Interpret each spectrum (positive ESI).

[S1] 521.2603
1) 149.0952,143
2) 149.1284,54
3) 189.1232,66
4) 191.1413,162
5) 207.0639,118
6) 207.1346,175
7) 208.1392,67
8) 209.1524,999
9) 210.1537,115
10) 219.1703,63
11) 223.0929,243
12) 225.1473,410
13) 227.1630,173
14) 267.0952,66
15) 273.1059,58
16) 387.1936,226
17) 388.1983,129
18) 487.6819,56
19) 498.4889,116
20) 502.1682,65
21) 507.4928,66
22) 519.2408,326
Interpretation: The ion is C24H41O12+. This scan alone may not settle the call. (p = 0.95). Eluted at 124 s.
Fragment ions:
149.0952 = C10H13O+
191.1413 = C13H19O+
207.0639 = C11H11O4+
209.1524 = C13H21O2+
225.1473 = C13H21O3+
227.1630 = C13H23O3+
Structure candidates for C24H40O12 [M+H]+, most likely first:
CC1=CC(=O)CC(C)(C)C1(O)CCC(C)OC1OC(COC2OC(CO)C(O)C2O)C(O)C(O)C1O 0.13
CC(C=CC1(O)C(C)CC(=O)CC1(C)C)OC1OC(COC2OCC(O)C(O)C2O)C(O)C(O)C1O 0.07
something else 0.80

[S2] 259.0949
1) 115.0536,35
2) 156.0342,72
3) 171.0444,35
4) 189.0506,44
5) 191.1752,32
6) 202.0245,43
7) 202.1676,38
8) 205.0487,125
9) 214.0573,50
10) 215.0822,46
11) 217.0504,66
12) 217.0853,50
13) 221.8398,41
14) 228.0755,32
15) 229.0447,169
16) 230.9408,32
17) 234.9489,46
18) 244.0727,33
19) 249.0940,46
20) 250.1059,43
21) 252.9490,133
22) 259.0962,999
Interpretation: The ion is C15H15O4+. This scan alone may not settle the call. Eluted at 125 s.

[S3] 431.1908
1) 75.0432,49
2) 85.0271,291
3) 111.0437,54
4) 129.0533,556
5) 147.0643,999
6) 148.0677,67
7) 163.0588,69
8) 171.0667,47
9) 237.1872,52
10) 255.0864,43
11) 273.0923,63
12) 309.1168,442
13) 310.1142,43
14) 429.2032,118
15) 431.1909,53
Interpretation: Likely 2-Phenylethyl D-rutinoside, CC1OC(OCC2OC(OCCc3ccccc3)C(O)C(O)C2O)C(O)C(O)C1O or a close isomer (C20H30O10, [M+H]+). Class: Organooxygen compounds. (p = 0.71). Eluted at 127 s.
Fragment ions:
75.0432 = C3H7O2+
85.0271 = C4H5O2+
111.0437 = C6H7O2+
129.0533 = C6H9O3+
147.0643 = C6H11O4+
163.0588 = C6H11O5+
255.0864 = C12H15O6+
309.1168 = C12H21O9+
431.1909 = C20H31O10+ precursor
Structure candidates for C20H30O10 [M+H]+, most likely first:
2-Phenylethyl D-rutinoside, CC1OC(OCC2OC(OCCc3ccccc3)C(O)C(O)C2O)C(O)C(O)C1O 0.18
something else 0.82

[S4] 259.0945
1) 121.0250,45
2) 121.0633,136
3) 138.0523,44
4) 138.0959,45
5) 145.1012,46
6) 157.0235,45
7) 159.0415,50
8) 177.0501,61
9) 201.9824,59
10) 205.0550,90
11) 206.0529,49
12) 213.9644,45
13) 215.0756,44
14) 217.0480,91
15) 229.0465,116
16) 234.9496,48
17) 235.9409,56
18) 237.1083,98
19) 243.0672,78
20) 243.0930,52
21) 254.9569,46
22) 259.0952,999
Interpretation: The ion is C15H15O4+. This scan alone may not settle the call. Eluted at 128 s.

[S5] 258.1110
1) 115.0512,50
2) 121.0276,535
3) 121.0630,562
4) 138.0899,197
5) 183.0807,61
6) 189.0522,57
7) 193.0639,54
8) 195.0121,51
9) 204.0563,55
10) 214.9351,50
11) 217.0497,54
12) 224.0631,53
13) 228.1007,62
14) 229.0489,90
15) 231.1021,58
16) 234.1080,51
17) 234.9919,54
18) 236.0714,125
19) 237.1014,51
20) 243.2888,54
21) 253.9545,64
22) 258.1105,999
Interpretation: Losses from the precursor: CH2O to 228.1007. Eluted at 129 s.

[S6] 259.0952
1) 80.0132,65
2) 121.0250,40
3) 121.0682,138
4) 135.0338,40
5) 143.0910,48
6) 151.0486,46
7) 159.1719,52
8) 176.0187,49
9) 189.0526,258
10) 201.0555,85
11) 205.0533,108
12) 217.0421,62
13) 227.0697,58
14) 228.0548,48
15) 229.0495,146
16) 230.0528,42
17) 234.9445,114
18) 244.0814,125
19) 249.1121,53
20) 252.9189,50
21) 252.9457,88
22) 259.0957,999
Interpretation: The ion is C15H15O4+. This scan alone may not settle the call. Eluted at 131 s.

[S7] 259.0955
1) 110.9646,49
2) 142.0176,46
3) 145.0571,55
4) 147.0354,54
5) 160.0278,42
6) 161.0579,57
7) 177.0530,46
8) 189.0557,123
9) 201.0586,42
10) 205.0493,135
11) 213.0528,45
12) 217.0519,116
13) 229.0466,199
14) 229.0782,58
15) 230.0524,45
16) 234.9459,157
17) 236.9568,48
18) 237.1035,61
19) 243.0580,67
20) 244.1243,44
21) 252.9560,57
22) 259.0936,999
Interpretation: Best ion formula, uncertain: C15H15O4+. Eluted at 132 s.

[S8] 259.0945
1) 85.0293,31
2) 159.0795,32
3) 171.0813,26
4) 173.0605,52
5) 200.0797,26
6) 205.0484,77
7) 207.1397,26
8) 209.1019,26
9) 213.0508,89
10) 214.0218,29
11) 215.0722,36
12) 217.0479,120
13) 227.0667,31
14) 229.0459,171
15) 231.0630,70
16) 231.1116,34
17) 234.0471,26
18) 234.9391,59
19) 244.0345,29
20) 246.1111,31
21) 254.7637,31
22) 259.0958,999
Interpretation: Best ion formula, uncertain: C13H16NaO4+. (p = 0.68). Eluted at 134 s.
Fragment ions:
85.0293 = C4H5O2+
159.0795 = C11H11O+
171.0813 = C12H11O+
173.0605 = C11H9O2+
213.0508 = C11H10NaO3+
217.0479 = C10H10NaO4+
227.0667 = C12H12NaO3+
229.0459 = C11H10NaO4+
231.0630 = C11H12NaO4+
259.0958 = C13H16NaO4+ precursor

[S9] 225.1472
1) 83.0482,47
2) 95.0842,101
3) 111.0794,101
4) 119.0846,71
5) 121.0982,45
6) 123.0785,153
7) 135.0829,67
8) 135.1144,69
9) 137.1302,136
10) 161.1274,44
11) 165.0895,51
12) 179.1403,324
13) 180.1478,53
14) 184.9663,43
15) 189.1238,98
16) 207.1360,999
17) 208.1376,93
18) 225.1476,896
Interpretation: The ion is C13H21O3+. This scan alone may not settle the call. (p = 0.97). Eluted at 134 s.
Fragment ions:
83.0482 = C5H7O+
95.0842 = C7H11+
111.0794 = C7H11O+
119.0846 = C9H11+
165.0895 = C10H13O2+
207.1360 = C13H19O2+
225.1476 = C13H21O3+ precursor
Structure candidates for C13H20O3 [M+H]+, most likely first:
Cadopherone D, CCC(C)C1=C2C(=O)OCC2C(C)C(C)O1 0.12
CCCCC(C=O)=CC1C(C(=O)O)C1(C)C 0.03
something else 0.85

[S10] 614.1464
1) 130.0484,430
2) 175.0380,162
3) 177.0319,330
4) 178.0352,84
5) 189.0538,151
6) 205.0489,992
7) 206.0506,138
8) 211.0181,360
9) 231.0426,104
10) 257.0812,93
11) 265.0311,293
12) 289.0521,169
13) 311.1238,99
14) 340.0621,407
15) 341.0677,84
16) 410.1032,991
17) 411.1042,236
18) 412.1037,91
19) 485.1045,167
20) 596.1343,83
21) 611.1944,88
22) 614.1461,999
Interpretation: Best ion formula, uncertain: C25H32N3O11S2+. (p = 0.68). Eluted at 135 s.
Fragment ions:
130.0484 = C5H8NO3+
175.0380 = C10H7O3+
189.0538 = C11H9O3+
205.0489 = C11H9O4+
485.1045 = C20H25N2O8S2+
596.1343 = C25H30N3O10S2+
614.1461 = C25H32N3O11S2+ precursor

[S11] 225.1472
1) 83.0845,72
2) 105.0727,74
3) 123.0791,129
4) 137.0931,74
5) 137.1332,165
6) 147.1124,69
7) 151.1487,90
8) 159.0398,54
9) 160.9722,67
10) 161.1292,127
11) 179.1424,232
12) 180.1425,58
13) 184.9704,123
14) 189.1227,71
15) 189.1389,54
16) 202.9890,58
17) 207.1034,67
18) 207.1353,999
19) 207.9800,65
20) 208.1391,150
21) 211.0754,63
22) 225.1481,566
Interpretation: The ion is C13H21O3+. This scan alone may not settle the call. Eluted at 135 s.

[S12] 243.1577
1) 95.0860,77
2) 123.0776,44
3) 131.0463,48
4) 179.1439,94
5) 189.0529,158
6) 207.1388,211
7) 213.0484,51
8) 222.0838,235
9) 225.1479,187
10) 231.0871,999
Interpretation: Best ion formula, uncertain: C13H23O4+. Much of the strong signal is not assigned to this ion. Eluted at 136 s.

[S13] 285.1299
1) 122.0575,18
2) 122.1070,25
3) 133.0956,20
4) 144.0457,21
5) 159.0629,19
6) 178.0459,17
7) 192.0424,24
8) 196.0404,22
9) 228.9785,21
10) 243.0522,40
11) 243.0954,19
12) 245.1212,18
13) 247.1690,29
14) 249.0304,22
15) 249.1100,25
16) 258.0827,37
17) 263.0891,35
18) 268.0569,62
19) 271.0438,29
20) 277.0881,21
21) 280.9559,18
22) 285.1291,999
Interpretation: Losses from the precursor: 2 H2O to 249.1100. By mass alone: 133.0956 C5H13N2O2+. Eluted at 136 s.

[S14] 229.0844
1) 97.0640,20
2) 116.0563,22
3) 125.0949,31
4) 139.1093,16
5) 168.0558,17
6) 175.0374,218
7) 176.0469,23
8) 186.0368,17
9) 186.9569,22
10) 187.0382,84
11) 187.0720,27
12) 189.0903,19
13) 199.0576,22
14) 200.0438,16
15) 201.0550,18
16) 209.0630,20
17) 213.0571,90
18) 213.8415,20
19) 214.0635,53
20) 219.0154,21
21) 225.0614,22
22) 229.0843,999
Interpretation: C14H13O3+; most likely C14H12O3 as [M+H]+. No structure assigned. This scan alone may not settle the call. (p = 0.91). Eluted at 136 s.
Fragment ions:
97.0640 = C6H9O+
175.0374 = C10H7O3+
187.0382 = C11H7O3+
201.0550 = C12H9O3+
229.0843 = C14H13O3+ precursor

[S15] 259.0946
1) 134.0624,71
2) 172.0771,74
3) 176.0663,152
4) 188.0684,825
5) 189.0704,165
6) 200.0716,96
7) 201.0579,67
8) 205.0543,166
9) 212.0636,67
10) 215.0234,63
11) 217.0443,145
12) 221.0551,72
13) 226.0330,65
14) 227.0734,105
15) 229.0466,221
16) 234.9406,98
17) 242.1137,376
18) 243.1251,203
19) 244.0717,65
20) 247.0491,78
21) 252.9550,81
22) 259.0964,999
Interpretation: The ion is C15H15O4+. This scan alone may not settle the call. Much of the strong signal is not assigned to this ion. Eluted at 137 s.

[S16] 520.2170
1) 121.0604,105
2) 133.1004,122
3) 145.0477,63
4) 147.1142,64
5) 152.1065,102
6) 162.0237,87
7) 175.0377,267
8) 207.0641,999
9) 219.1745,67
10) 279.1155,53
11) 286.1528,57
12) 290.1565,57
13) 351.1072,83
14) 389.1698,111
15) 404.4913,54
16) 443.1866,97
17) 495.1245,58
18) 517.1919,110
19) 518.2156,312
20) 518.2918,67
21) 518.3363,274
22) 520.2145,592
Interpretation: C26H34NO10+; most likely C26H33NO10 as [M+H]+. No structure assigned. This scan alone may not settle the call. (p = 0.92). Eluted at 137 s.
Fragment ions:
133.1004 = C10H13+
152.1065 = C9H14NO+
175.0377 = C10H7O3+
207.0641 = C11H11O4+
219.1745 = C15H23O+
279.1155 = C22H15+
351.1072 = C17H19O8+
443.1866 = C21H31O10+
520.2145 = C26H34NO10+ precursor
Structure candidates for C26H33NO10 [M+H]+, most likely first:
CNCCc1ccc(OC2OC(COC(=O)C=Cc3cc(OC)c(O)c(OC)c3)C(O)C(O)C2O)cc1 (in silico) 0.19
something else 0.81

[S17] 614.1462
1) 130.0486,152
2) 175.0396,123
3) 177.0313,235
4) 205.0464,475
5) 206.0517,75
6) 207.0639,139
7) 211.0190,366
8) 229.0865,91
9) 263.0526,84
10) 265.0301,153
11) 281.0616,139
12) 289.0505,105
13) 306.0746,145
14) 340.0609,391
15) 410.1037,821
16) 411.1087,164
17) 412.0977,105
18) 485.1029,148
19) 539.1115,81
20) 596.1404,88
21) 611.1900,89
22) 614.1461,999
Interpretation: Best ion formula, uncertain: C25H32N3O11S2+. (p = 0.68). Eluted at 137 s.
Fragment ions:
130.0486 = C5H8NO3+
175.0396 = C10H7O3+
177.0313 = C5H9N2O3S+
207.0639 = C11H11O4+
485.1029 = C20H25N2O8S2+
539.1115 = C23H27N2O9S2+
596.1404 = C25H30N3O10S2+
614.1461 = C25H32N3O11S2+ precursor

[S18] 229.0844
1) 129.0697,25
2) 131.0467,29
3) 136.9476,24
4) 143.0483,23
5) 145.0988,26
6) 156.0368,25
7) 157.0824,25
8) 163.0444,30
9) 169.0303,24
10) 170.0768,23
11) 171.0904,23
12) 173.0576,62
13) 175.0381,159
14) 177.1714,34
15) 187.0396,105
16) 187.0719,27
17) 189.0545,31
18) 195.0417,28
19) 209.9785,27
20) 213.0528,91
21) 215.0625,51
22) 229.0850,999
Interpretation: The ion is C14H13O3+. This scan alone may not settle the call. Eluted at 137 s.

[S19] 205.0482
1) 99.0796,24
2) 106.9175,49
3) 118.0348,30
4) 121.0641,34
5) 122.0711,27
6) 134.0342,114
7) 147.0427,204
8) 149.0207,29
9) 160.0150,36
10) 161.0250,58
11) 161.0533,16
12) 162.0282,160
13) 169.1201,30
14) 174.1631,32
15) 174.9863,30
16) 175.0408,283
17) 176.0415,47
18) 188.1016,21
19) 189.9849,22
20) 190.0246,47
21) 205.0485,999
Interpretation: The ion is C11H9O4+. This scan alone may not settle the call. Eluted at 141 s.

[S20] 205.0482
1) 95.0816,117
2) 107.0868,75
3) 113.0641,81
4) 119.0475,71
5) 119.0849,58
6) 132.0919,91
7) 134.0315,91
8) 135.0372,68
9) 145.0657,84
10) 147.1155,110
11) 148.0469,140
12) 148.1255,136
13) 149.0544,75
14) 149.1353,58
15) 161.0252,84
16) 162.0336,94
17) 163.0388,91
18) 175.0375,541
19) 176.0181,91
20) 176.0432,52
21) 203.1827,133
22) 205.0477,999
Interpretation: The ion is C11H9O4+. This scan alone may not settle the call. Eluted at 143 s.

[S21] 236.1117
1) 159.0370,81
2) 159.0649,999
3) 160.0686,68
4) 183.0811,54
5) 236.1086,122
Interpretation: [M+NH4]+ of C9H14O6, probably triacetin, CC(=O)OCC(COC(C)=O)OC(C)=O. This scan alone may not settle the call. (p = 0.75). Eluted at 145 s.
Fragment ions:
159.0649 = C7H11O4+
Structure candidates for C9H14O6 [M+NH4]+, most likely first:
triacetin, CC(=O)OCC(COC(C)=O)OC(C)=O 0.75
something else 0.25

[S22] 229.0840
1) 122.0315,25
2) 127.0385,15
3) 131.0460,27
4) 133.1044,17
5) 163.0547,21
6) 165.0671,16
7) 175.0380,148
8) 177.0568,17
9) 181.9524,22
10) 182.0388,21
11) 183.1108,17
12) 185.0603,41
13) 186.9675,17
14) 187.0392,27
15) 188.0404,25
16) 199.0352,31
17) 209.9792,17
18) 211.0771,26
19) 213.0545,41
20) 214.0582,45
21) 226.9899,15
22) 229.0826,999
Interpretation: Losses from the precursor: CH2O2 + H2O to 165.0671. Eluted at 147 s.

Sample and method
Sample origin: Citrus sinensis
Instrument: maXis 4G
Preparation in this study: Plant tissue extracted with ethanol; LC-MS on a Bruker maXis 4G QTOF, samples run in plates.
Sample: health: Unclassified; material: Leaf; genotype: rootstock: Sour Orange; hlb disease rating: 2; strain: Parson Brown
Study: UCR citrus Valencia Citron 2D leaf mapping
